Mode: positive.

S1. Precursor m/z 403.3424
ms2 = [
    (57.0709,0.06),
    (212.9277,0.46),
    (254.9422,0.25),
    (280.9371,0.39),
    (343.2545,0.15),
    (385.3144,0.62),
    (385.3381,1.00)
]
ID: The ion is C23H47O5+. This scan alone may not settle the call. Observed at 3.5 min.

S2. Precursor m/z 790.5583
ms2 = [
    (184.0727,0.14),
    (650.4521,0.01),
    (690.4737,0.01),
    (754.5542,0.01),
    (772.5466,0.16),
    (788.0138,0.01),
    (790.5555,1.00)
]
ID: Ion formula probably C42H81NO10P+. Class: Glycerophospholipids. Confidence 0.90. Observed at 3.5 min.
Fragment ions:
- m/z 184.0727 C5H15NO4P+
- m/z 772.5466 C42H79NO9P+ (H2O lost)
- m/z 790.5555 C42H81NO10P+ (precursor)

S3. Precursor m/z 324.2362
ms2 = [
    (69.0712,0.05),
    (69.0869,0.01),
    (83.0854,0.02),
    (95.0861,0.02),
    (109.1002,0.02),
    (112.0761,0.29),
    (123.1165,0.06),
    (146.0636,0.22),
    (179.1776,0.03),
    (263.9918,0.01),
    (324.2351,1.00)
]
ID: Ion formula probably C19H34NOS+. Confidence 0.51. Observed at 3.6 min.
Fragment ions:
- m/z 83.0854 C6H11+
- m/z 95.0861 C7H11+
- m/z 112.0761 C6H10NO+
- m/z 123.1165 C9H15+
- m/z 146.0636 C6H12NOS+
- m/z 324.2351 C19H34NOS+ (precursor)

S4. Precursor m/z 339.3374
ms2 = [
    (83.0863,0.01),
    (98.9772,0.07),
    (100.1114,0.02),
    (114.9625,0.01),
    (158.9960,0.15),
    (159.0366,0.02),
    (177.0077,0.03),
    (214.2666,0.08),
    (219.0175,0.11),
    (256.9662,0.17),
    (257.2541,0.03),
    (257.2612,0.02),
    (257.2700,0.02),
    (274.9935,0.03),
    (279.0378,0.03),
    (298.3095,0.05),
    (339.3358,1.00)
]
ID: The ion is C21H43N2O+. Observed at 3.6 min.

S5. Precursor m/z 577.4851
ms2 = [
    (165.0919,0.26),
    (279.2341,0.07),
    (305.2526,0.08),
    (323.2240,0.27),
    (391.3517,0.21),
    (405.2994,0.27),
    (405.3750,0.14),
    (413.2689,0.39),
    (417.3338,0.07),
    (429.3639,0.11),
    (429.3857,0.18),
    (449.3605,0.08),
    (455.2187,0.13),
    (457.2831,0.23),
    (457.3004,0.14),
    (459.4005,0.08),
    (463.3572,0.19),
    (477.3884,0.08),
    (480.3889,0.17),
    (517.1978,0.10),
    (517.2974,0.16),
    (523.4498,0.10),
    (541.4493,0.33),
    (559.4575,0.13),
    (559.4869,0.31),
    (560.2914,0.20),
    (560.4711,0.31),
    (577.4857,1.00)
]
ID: Ion formula probably C36H65O5+. This scan alone may not settle the call. Observed at 3.7 min.

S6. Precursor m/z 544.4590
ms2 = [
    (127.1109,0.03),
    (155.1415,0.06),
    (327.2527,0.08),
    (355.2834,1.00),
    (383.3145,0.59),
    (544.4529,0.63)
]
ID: Ranked ion formulas (unconfirmed): C31H62NO6+ (83% of fragment height). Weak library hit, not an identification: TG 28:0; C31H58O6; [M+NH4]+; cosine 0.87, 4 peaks. Observed at 3.7 min.

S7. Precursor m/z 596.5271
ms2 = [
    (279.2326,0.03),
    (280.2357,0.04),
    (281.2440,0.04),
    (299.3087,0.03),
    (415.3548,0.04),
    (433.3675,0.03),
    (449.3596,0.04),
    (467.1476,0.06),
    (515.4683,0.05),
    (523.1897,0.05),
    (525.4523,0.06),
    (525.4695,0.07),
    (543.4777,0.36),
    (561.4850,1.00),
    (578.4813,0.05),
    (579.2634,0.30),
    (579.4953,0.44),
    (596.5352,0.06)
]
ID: Ranked ion formulas (unconfirmed): C36H70NO5+ (55% of fragment height). Observed at 3.7 min.

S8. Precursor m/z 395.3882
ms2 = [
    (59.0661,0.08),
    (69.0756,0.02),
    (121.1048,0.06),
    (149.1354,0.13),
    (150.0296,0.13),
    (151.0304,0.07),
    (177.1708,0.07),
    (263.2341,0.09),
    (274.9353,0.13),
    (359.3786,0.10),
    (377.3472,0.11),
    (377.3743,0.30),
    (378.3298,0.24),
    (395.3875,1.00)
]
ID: Ion formula probably C26H51O2+. Observed at 3.7 min.

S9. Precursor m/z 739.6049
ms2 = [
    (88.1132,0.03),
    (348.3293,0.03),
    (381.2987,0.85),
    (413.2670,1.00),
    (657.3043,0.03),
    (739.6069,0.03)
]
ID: Ion formula probably C42H84NaO8+. Observed at 3.8 min.

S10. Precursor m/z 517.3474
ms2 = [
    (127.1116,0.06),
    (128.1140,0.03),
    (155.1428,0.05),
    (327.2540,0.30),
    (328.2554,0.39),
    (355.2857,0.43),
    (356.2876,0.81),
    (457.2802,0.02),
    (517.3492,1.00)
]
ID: Ion formula probably C29H50NaO6+. Another ion of the same compound would help confirm this. Observed at 3.8 min.

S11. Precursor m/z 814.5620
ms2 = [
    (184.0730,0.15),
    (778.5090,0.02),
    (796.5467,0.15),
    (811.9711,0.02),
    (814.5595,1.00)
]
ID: Ion C44H81NO10P+, likely [M+H]+ of C44H80NO10P; structure open. Class: Glycerophospholipids. Confidence 0.80. Observed at 3.8 min.
Fragment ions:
- m/z 184.0730 C5H15NO4P+
- m/z 796.5467 C44H79NO9P+ (H2O lost)
- m/z 814.5595 C44H81NO10P+ (precursor)

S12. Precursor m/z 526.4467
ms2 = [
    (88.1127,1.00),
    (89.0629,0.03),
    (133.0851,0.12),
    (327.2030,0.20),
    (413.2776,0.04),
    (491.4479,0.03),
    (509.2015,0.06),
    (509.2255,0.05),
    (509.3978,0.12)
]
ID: By mass alone: 88.1127 C5H14N+. Ranked ion formulas (unconfirmed): C31H60NO5+ (49% of fragment height). Observed at 4.1 min.

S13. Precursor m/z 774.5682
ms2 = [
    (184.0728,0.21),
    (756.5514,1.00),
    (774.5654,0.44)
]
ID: Likely the lipid PC 34:2;O (C42H80NO9P, [M+H]+). Confidence 0.75. Observed at 4.1 min.
Fragment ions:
- m/z 184.0728 C5H15NO4P+
- m/z 756.5514 C42H79NO8P+ (H2O lost)
- m/z 774.5654 C42H81NO9P+ (precursor)

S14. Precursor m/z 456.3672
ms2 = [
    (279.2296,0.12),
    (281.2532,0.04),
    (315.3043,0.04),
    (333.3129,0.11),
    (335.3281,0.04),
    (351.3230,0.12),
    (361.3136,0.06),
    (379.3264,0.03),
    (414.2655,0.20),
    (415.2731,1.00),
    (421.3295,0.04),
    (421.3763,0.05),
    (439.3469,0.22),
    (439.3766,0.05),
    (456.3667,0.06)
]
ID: Ion formula probably C26H50NO5+. This scan alone may not settle the call. Much of the strong signal is not assigned to this ion. Observed at 4.1 min.

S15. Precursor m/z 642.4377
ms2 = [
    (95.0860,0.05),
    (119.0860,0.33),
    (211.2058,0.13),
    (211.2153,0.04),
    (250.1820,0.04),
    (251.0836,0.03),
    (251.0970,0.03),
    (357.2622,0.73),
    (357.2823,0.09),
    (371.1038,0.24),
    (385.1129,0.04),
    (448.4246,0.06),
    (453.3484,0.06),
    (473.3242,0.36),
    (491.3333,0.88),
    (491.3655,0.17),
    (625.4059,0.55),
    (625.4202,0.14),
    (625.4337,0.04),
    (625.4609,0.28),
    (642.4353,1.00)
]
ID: By mass alone: 119.0860 C9H11+, 95.0860 C7H11+. Observed at 4.3 min.

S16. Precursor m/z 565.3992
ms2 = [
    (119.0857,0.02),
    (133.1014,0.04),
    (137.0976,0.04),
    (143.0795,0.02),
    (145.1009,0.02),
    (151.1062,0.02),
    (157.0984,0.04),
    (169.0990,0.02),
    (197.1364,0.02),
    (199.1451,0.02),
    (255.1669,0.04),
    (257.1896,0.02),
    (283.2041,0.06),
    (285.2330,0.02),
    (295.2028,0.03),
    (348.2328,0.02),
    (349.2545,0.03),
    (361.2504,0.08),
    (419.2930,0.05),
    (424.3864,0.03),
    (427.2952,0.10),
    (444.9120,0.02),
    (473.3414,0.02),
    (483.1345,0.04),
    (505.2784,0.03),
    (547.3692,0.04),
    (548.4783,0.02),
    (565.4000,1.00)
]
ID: The ion at 283.2041 would be the monomer if this is a proton-bound dimer. By mass alone: 145.1009 C11H13+, 133.1014 C10H13+, 119.0857 C9H11+. Observed at 4.4 min.

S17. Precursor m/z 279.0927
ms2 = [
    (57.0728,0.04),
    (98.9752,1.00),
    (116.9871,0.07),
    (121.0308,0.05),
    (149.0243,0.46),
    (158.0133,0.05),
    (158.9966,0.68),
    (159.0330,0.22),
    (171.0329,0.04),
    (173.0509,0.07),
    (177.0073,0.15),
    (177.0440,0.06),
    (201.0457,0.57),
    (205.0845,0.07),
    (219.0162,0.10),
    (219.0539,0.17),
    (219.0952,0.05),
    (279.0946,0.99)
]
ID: The ion is C18H16OP+. Much of the strong signal is not assigned to this ion. Observed at 4.5 min.

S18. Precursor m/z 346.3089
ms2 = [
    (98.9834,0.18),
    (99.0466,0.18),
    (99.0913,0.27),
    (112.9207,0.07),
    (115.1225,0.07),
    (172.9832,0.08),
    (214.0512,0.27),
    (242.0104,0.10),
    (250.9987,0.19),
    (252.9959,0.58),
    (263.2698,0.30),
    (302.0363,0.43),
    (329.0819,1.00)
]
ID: By mass alone: 115.1225 C6H15N2+, 99.0913 C5H11N2+. Observed at 4.5 min.

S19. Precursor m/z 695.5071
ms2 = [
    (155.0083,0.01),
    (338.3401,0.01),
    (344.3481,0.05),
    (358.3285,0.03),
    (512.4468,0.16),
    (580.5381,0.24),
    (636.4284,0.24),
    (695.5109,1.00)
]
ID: The ion is C37H73N2NaO6P+. Observed at 4.5 min.

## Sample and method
Method: positive mode
Run type: pooled QC
Data set: Metabolomics Workbench ST000699 - GNPS - Human vitreous amino acid & lipid analysis
